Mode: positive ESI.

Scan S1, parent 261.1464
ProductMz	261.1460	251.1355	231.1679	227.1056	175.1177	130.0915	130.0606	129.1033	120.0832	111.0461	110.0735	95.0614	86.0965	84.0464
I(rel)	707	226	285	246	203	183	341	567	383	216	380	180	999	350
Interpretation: Ion formula probably C11H21N2O5+. This scan alone may not settle the call. Some main peaks are unassigned, so the spectrum may be mixed. Observed at 1.6 min.

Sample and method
Organism: Eggerthella lenta
MS platform: maXis
Preparation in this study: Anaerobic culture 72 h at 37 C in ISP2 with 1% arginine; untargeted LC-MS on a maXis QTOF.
This injection: setting: anaerobic, 37 C; medium: ISP2 with 1% arginine; time: 72 h; method: maXis; strain: DSM11767
Dataset: UCSF E lenta cultures of 30 isolates
Tags: culture
